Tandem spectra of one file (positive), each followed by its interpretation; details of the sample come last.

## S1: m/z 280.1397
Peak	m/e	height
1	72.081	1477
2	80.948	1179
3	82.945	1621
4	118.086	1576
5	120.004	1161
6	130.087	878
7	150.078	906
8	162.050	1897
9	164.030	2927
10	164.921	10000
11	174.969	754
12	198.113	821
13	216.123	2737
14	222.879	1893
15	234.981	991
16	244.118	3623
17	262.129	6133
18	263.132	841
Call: Ion C11H22NO7+, likely [M+H]+ of C11H21NO7; structure open. Some main peaks are unassigned, so the spectrum may be mixed. It comes off at 18 s.

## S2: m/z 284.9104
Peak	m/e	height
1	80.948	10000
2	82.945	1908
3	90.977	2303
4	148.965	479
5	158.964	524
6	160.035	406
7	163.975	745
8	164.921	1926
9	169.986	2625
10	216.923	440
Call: Likely inorganic or metal-containing ion. It comes off at 18 s.

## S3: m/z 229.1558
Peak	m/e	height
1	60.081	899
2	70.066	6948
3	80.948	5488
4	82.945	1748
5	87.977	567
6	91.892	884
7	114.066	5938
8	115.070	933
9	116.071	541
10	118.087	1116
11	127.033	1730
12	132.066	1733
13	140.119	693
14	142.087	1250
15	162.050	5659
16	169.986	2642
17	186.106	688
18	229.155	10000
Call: Ion formula probably C11H21N2O3+. This scan alone may not settle the call. It comes off at 18 s.

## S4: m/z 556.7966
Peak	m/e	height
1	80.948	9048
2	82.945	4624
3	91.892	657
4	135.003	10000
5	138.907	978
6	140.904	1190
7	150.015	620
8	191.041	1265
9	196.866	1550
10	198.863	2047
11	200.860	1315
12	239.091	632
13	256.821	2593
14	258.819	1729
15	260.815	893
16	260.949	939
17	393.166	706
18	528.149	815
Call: Likely inorganic or metal-containing ion. It comes off at 19 s.

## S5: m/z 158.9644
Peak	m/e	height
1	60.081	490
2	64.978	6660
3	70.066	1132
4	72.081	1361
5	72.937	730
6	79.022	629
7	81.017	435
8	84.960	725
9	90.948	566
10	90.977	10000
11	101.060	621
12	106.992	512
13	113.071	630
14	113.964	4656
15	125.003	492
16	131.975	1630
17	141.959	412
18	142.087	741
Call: Likely inorganic or metal-containing ion. This scan alone may not settle the call. It comes off at 19 s.

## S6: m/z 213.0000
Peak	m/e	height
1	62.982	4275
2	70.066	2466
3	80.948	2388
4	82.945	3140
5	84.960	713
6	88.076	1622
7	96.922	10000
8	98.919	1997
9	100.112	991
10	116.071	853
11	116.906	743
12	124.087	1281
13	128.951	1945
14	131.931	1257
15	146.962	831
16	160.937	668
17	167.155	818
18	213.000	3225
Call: Likely inorganic or metal-containing ion. It comes off at 19 s.

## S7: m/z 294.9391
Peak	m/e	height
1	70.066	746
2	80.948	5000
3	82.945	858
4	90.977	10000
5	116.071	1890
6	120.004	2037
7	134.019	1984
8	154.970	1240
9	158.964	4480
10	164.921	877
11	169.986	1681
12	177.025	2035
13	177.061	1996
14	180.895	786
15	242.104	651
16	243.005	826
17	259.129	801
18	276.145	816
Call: Likely salt cluster ion: C4O4F6Na3+. It comes off at 19 s.

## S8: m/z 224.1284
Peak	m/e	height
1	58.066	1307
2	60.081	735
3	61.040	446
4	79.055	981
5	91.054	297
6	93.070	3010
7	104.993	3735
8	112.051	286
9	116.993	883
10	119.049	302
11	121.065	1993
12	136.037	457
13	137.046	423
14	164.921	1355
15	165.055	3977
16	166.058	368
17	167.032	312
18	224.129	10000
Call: Ion formula probably C12H18NO3+. It comes off at 20 s.
Fragment ions: 224.129 precursor; 165.055 C9H9O3+; 121.065 C8H9O+; 119.049 C8H7O+; 93.070 C7H9+; 91.054 C7H7+; 79.055 C6H7+; 60.081 C3H10N+; 58.066 C3H8N+

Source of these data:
Species: Homo sapiens
MS platform: Q Exactive
Material: serum
Data set: U19 T1000 Serum Untargeted Metabolomics
Tags: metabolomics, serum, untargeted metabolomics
